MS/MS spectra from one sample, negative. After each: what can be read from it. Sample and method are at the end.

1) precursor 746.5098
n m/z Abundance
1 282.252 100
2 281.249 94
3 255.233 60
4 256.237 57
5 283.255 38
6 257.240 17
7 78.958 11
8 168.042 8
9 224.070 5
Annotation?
The ion is C41H74NNaO7P-. Likely class: Glycerophospholipids. This ion alone may not settle the call. The spectrum may be mixed. tR 10.7 min.
Peak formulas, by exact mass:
  255.233: C16H31O2-
  281.249: C18H33O2-

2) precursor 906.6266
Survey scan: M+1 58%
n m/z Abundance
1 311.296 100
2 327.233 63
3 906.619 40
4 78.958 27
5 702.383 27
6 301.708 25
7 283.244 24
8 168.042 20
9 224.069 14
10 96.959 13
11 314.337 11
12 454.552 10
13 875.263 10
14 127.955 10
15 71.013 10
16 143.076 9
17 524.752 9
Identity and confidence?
Best ion formula, uncertain: C48H90NO12S-. The selected precursor is its M+2 isotope peak. tR 11.2 min.

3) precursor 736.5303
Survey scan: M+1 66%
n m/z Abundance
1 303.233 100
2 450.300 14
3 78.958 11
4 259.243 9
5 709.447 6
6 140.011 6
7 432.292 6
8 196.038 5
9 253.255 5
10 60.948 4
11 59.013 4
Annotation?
Best ion formula, uncertain: C42H75NO7P-. tR 10.7 min.
Peak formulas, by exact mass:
  253.255: C17H33O-
  259.243: C19H31-
  303.233: C20H31O2-
  432.292: C22H43NO5P-
  450.300: C22H45NO6P-

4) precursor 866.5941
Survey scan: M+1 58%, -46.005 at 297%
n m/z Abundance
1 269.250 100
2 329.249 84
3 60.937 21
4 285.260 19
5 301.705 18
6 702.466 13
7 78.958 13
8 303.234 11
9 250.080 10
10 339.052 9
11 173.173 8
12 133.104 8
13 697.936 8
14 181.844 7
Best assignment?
Best ion formula, uncertain: C48H85NO10P-. Likely class: Glycerophospholipids. tR 10.5 min.
Peak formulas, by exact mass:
  269.250: C17H33O2-
  285.260: C21H33-
  303.234: C20H31O2-
  329.249: C22H33O2-
  339.052: C18H11O7-
  702.466: C41H67O7P-•

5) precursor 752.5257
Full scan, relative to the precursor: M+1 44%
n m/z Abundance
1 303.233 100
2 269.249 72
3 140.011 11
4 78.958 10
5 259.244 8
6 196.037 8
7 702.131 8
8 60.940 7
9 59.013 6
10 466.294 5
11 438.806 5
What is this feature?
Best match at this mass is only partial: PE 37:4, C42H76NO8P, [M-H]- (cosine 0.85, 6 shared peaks). Formula: undetermined. tR 10.5 min.

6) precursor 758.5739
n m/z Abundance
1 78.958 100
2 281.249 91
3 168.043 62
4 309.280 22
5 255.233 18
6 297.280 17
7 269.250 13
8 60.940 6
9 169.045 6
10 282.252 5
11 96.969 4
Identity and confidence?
The ion is C42H81NO8P-. A better scan would help confirm this. The spectrum may be mixed. tR 11.8 min.
Peak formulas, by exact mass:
  168.043: C8H8O4-•
  269.250: C17H33O2-
  281.249: C18H33O2-
  309.280: C20H37O2-

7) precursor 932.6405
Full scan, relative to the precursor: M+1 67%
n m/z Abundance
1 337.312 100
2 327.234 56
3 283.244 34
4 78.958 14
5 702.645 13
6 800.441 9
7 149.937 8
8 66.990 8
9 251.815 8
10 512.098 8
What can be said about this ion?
Tentatively the lipid PC 44:7 (C52H90NO8P, [M+HCOO]-). tR 11.2 min.
Peak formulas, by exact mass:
  283.244: C21H31-
  327.234: C22H31O2-
  337.312: C22H41O2-
  702.645: C45H84NO4-

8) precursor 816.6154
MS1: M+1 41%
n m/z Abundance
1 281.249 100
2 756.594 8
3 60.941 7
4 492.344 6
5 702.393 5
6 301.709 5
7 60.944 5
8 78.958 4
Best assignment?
Ion C45H87NO9P-, likely [M+HCOO]- of C44H86NO7P; structure open. A better scan would help confirm this. tR 11.2 min.
Peak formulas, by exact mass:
  281.249: C18H33O2-
  756.594: C43H83NO7P- (C2H4O2 lost)

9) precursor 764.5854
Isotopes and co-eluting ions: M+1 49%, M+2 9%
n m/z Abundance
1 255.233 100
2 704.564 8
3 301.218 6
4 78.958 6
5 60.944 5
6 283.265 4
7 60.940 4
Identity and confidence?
Ion C41H83NO9P-, likely [M+HCOO]- of C40H82NO7P; structure open. tR 11.1 min.
Peak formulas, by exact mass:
  255.233: C16H31O2-
  283.265: C18H35O2-
  301.218: C20H29O2-
  704.564: C39H79NO7P- (C2H4O2 lost)

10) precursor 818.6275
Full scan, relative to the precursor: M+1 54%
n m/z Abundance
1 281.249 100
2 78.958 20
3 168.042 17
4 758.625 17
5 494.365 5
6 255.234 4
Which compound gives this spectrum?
Likely the lipid PC O-36:1 (C44H88NO7P, [M+HCOO]-). A better scan would help confirm this. tR 11.8 min.
Peak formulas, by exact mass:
  255.234: C16H31O2-
  281.249: C18H33O2-
  494.365: C25H53NO6P-

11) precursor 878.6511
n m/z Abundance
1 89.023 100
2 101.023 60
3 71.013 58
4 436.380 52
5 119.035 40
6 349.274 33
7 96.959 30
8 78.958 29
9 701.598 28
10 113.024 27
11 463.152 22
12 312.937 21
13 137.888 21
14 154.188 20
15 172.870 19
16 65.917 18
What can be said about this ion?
Best ion formula, uncertain: C48H93ClNO10-. This ion alone may not settle the call. tR 11.8 min.

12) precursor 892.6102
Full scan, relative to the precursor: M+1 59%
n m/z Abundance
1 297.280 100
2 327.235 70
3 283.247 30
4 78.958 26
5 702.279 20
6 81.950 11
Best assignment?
The ion is C50H87NO10P-. tR 10.8 min.

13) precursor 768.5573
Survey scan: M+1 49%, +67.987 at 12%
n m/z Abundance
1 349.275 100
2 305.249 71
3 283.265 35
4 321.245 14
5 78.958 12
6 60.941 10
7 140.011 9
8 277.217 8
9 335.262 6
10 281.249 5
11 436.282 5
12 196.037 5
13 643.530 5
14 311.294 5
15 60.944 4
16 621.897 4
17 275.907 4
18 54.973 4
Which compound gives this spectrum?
Ion C43H79NO8P-, likely [M-H]- of C43H80NO8P; structure open. Likely class: Glycerophospholipids. tR 11.2 min.
Peak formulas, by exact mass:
  283.265: C18H35O2-
  305.249: C20H33O2-
  321.245: C20H33O3-
  335.262: C21H35O3-
  349.275: C22H37O3-

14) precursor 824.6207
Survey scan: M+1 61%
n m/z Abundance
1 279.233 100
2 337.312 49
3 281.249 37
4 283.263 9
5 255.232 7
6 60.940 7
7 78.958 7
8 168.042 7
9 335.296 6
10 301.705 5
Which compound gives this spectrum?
Likely the lipid PE 42:3 (C47H88NO8P, [M-H]-). tR 11.5 min.
Peak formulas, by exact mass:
  279.233: C18H31O2-
  281.249: C18H33O2-
  335.296: C22H39O2-
  337.312: C22H41O2-

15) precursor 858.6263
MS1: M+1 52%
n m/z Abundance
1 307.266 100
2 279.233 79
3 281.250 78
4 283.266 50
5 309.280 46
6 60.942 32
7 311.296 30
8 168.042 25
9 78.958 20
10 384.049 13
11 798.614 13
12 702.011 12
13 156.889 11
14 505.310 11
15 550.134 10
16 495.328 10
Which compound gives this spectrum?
The ion is C47H89NO10P-. A better scan would help confirm this. tR 11.5 min.

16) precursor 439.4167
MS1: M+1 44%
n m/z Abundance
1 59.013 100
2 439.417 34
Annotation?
Best ion formula, uncertain: C28H55O3-. tR 11.1 min.

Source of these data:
Sample origin: Danio rerio
Mass spectrometer: Thermo Q Exactive HF-X Orbitrap
Study design: Lipidomics of skeletal muscle from zebrafish lacking Tango2, a gene mutated in human episodic rhabdomyolysis, compared with wild-type siblings. The study asks how Tango2 deficiency alters glycerolipid composition at the basal state.
Run details: time: 4 weeks; genotype: wild type; material: muscle; method: reversed phase C18, positive/negative switching, lipidomics; chromatography: Reversed phase; ACQUITY UPLC BEH C18 (100 x 2.1mm,1.7um)
Study: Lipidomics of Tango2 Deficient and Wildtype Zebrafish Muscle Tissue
